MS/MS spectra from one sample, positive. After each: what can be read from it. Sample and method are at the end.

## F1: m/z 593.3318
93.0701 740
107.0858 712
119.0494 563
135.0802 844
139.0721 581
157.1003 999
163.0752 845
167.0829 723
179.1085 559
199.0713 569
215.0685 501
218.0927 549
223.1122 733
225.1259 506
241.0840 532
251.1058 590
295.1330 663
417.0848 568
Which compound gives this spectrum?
Best ion formula, uncertain: C32H49O10+. Retention 11.8 min.
Fragment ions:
295.1330: C19H19O3+
251.1058: C17H15O2+
223.1122: C16H15O+
218.0927: C13H14O3+•
163.0752: C10H11O2+
157.1003: C12H13+
135.0802: C9H11O+
119.0494: C8H7O+
107.0858: C8H11+
93.0701: C7H9+

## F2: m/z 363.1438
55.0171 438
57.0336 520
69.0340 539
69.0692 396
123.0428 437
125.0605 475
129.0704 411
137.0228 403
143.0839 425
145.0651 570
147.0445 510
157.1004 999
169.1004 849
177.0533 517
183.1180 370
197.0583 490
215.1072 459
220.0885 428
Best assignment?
Ion C19H23O7+, likely [M+H]+ of C19H22O7; structure open. Retention 12.2 min.
Fragment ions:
220.0885: C16H12O+•
215.1072: C14H15O2+
169.1004: C13H13+
157.1004: C12H13+
147.0445: C9H7O2+
145.0651: C10H9O+
137.0228: C7H5O3+
129.0704: C10H9+
125.0605: C7H9O2+
69.0692: C5H9+
69.0340: C4H5O+
57.0336: C3H5O+
55.0171: C3H3O+

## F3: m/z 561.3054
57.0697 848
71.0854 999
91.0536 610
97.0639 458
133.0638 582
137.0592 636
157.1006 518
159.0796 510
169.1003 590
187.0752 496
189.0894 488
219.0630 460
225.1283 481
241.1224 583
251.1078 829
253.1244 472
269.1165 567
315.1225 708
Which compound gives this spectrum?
Best ion formula, uncertain: C31H45O9+. Retention 11.5 min.
Fragment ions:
315.1225: C18H19O5+
269.1165: C17H17O3+
241.1224: C16H17O2+
187.0752: C12H11O2+
169.1003: C13H13+
159.0796: C11H11O+
157.1006: C12H13+
137.0592: C8H9O2+
133.0638: C9H9O+
97.0639: C6H9O+
91.0536: C7H7+
71.0854: C5H11+
57.0697: C4H9+

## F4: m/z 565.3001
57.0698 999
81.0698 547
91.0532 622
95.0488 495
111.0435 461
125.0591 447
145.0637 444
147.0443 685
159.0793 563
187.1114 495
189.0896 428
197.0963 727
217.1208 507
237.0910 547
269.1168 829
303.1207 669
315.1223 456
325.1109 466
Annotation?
Best ion formula, uncertain: C30H45O10+. Retention 11.6 min.
Fragment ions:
315.1223: C18H19O5+
269.1168: C17H17O3+
237.0910: C16H13O2+
197.0963: C14H13O+
187.1114: C13H15O+
159.0793: C11H11O+
147.0443: C9H7O2+
145.0637: C10H9O+
125.0591: C7H9O2+
111.0435: C6H7O2+
95.0488: C6H7O+
91.0532: C7H7+
81.0698: C6H9+
57.0698: C4H9+

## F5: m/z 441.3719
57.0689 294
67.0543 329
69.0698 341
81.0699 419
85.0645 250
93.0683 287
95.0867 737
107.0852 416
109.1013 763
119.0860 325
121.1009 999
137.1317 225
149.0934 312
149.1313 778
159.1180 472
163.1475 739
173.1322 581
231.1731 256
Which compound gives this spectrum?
Ion C30H49O2+, likely [M+H]+ of C30H48O2; structure open. Retention 11.7 min.
Fragment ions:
231.1731: C16H23O+
173.1322: C13H17+
163.1475: C12H19+
149.1313: C11H17+
137.1317: C10H17+
121.1009: C9H13+
119.0860: C9H11+
109.1013: C8H13+
107.0852: C8H11+
85.0645: C5H9O+
81.0699: C6H9+
69.0698: C5H9+
67.0543: C5H7+
57.0689: C4H9+

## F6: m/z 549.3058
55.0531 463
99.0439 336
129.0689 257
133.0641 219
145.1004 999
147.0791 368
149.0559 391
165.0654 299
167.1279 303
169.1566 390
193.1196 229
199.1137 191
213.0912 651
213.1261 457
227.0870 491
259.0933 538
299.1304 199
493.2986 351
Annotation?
Small ions: 145.1004 C11H13+, 99.0439 C5H7O2+. No confident formula. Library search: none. Retention 11.4 min.

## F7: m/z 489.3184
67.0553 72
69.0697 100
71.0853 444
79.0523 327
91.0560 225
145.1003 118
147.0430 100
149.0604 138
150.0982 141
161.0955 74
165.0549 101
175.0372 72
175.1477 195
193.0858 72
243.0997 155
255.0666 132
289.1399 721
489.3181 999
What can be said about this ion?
Best ion formula, uncertain: C27H46NaO6+. Retention 11.8 min.
Fragment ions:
489.3181: C27H46NaO6+ (precursor)
289.1399: C15H22NaO4+
243.0997: C13H16NaO3+
193.0858: C11H13O3+
175.1477: C13H19+
175.0372: C8H8NaO3+
165.0549: C9H9O3+
161.0955: C11H13O+
149.0604: C9H9O2+
147.0430: C9H7O2+
145.1003: C11H13+
71.0853: C5H11+
69.0697: C5H9+

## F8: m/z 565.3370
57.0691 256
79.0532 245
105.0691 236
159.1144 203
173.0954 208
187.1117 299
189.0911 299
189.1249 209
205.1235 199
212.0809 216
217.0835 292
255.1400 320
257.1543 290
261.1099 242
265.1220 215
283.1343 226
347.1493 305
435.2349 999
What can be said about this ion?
Best ion formula, uncertain: C31H49O9+. A better scan would help confirm this. Retention 12.5 min.

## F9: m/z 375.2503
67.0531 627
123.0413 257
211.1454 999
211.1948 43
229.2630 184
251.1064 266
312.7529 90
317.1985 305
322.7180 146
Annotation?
Composition C21H36NaO4+; not identified further. This ion alone may not settle the call. Retention 11.4 min.

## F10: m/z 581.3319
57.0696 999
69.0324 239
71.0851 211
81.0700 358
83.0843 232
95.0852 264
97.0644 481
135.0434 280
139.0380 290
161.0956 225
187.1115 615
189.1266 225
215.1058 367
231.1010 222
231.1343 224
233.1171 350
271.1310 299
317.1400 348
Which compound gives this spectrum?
Best ion formula, uncertain: C31H49O10+. Retention 11.8 min.
Fragment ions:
233.1171: C14H17O3+
231.1010: C14H15O3+
215.1058: C14H15O2+
189.1266: C13H17O+
187.1115: C13H15O+
161.0956: C11H13O+
139.0380: C7H7O3+
135.0434: C8H7O2+
97.0644: C6H9O+
95.0852: C7H11+
81.0700: C6H9+
71.0851: C5H11+
57.0696: C4H9+

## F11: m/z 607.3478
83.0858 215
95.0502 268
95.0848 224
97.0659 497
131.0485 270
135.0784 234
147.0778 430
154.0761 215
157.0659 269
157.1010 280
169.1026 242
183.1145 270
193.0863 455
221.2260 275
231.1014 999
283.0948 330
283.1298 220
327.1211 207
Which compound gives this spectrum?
Best ion formula, uncertain: C33H51O10+. Retention 11.4 min.
Fragment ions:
327.1211: C19H19O5+
231.1014: C14H15O3+
221.2260: C16H29+
193.0863: C11H13O3+
157.1010: C12H13+
131.0485: C9H7O+
95.0848: C7H11+
83.0858: C6H11+

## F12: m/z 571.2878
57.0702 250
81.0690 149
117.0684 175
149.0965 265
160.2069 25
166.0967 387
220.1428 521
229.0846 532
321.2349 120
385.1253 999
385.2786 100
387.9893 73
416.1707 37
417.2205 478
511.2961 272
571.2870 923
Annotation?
Small ions: 166.0967 C8H12N3O+, 149.0965 C10H13O+, 57.0702 C4H9+. No confident formula. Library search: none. Retention 11.4 min.

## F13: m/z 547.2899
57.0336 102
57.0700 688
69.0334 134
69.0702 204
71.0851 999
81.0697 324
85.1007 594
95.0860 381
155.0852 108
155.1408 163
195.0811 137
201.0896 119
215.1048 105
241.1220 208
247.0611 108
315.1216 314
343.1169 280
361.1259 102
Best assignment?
Best ion formula, uncertain: C30H43O9+. Retention 11.8 min.
Fragment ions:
343.1169: C19H19O6+
315.1216: C18H19O5+
241.1220: C16H17O2+
195.0811: C14H11O+
155.0852: C12H11+
95.0860: C7H11+
85.1007: C6H13+
81.0697: C6H9+
71.0851: C5H11+
69.0702: C5H9+
69.0334: C4H5O+
57.0700: C4H9+
57.0336: C3H5O+

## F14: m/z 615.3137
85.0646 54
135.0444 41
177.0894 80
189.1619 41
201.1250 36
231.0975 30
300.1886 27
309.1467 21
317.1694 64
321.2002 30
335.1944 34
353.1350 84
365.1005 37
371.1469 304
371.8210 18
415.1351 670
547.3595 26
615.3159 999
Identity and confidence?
Best ion formula, uncertain: C32H48NaO10+. This ion alone may not settle the call. Retention 11.8 min.
Fragment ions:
615.3159: C32H48NaO10+ (precursor)
415.1351: C20H24NaO8+
371.1469: C19H24NaO6+
353.1350: C19H22NaO5+
201.1250: C12H18NaO+
177.0894: C9H14NaO2+
135.0444: C8H7O2+
85.0646: C5H9O+

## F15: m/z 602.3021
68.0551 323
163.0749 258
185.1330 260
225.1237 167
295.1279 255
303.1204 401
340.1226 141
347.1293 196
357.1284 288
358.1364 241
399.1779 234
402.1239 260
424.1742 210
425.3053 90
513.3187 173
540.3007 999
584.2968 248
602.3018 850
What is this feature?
Composition C31H46NaO10+; not identified further. What was isolated is the M+1 isotope of that ion. Retention 11.6 min.

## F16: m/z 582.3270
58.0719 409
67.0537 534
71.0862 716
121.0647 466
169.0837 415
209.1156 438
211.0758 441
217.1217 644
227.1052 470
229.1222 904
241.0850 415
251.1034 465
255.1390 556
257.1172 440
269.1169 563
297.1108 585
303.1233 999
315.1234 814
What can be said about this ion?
Best ion formula, uncertain: C30H48NO10+. Retention 11.6 min.
Fragment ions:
315.1234: C18H19O5+
303.1233: C17H19O5+
297.1108: C18H17O4+
269.1169: C17H17O3+
257.1172: C16H17O3+
241.0850: C15H13O3+
229.1222: C15H17O2+
217.1217: C14H17O2+
211.0758: C14H11O2+
121.0647: C8H9O+
71.0862: C5H11+
67.0537: C5H7+

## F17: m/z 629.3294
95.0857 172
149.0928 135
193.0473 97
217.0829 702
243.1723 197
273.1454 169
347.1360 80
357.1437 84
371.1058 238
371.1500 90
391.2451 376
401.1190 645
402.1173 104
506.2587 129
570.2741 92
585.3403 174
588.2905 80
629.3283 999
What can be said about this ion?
Losses from the precursor: CO2 to 585.3403. Small ions: 95.0857 C7H11+. No confident formula. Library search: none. Retention 11.7 min.

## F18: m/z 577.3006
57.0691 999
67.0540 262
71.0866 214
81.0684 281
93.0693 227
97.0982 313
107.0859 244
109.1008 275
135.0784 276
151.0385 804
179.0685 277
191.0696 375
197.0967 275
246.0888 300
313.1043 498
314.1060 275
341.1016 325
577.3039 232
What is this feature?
Best ion formula, uncertain: C31H45O10+. Retention 11.6 min.
Fragment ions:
577.3039: C31H45O10+ (precursor)
246.0888: C14H14O4+•
197.0967: C14H13O+
191.0696: C11H11O3+
151.0385: C8H7O3+
109.1008: C8H13+
107.0859: C8H11+
93.0693: C7H9+
67.0540: C5H7+
57.0691: C4H9+

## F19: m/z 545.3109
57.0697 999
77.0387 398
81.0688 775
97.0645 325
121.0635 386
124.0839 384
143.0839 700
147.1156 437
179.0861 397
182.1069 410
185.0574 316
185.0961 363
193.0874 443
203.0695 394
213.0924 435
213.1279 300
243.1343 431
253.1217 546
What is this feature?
Best ion formula, uncertain: C31H45O8+. Retention 12.0 min.

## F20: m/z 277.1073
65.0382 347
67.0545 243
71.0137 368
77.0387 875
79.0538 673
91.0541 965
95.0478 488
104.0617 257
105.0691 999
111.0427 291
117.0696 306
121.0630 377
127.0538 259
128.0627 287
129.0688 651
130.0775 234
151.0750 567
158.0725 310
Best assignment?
Ion C15H17O5+, likely [M+H]+ of C15H16O5; structure open. Retention 11.7 min.
Fragment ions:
158.0725: C11H10O+•
151.0750: C9H11O2+
130.0775: C10H10+•
129.0688: C10H9+
128.0627: C10H8+•
127.0538: C10H7+
117.0696: C9H9+
105.0691: C8H9+
104.0617: C8H8+•
91.0541: C7H7+
79.0538: C6H7+
77.0387: C6H5+
71.0137: C3H3O2+
67.0545: C5H7+
65.0382: C5H5+
Possible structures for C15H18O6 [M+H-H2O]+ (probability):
Tutin, C=C(C)C1C2OC(=O)C1C1(O)C3OC3C3(CO3)C1(C)C2O (0.12)
not listed (0.88)

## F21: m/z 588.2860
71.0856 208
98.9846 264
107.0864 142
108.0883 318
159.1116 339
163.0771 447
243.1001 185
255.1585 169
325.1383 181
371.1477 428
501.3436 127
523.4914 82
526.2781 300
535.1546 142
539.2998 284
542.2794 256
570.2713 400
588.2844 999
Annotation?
Composition C30H44NaO10+; not identified further. What was isolated is the M+1 isotope of that ion. Retention 11.7 min.

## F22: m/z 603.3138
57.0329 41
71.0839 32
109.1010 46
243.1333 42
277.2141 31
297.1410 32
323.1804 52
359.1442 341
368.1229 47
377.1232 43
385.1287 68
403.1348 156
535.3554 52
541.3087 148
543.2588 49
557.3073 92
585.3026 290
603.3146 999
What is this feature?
Best ion formula, uncertain: C31H48NaO10+. Retention 11.8 min.

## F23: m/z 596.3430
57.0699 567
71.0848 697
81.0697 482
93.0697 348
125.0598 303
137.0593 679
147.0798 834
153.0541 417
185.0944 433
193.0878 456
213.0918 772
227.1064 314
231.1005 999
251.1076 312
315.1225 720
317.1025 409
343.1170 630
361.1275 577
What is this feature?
Best ion formula, uncertain: C31H50NO10+. Retention 11.5 min.
Fragment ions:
317.1025: C17H17O6+
315.1225: C18H19O5+
231.1005: C14H15O3+
227.1064: C15H15O2+
193.0878: C14H11N+•
153.0541: C8H9O3+
147.0798: C10H11O+
137.0593: C8H9O2+
125.0598: C7H9O2+
93.0697: C7H9+
81.0697: C6H9+
71.0848: C5H11+
57.0699: C4H9+

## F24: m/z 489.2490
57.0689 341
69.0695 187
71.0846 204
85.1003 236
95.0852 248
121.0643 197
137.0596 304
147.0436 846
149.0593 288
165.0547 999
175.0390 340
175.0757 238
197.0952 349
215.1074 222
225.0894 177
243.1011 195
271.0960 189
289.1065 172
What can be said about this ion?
Small ions: 121.0643 C8H9O+, 95.0852 C7H11+, 69.0695 C5H9+. No confident formula. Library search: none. Retention 11.8 min.

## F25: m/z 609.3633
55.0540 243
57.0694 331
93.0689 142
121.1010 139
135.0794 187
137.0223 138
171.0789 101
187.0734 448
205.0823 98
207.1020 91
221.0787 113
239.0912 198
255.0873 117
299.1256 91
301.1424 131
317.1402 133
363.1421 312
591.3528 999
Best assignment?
Ion C33H53O10+, likely [M+H]+ of C33H52O10; structure open. A better scan would help confirm this. Retention 11.7 min.
Fragment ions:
591.3528: C33H51O9+ loss of H2O
363.1421: C19H23O7+
301.1424: C18H21O4+
239.0912: C12H15O5+
207.1020: C12H15O3+
137.0223: C7H5O3+
135.0794: C9H11O+
121.1010: C9H13+
93.0689: C7H9+
57.0694: C4H9+
55.0540: C4H7+

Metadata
Organism or sample type: Austrobuxus carunculatus
Preparation in this study: Fruit extracted with ethyl acetate; Agilent 6540 Q-TOF LC-MS/MS, DDA, positive ionisation.
Study design: Ethyl acetate extract of Austrobuxus carunculatus fruit was analysed by data-dependent LC-MS/MS in positive ionisation mode for natural product profiling. No comparison groups are defined.
Sample metadata: method: Agilent 6540 Q-TOF, DDA, positive mode; extract: ethyl acetate; material: fruit
Data set: Austrobuxus carunculatus submission
Accession: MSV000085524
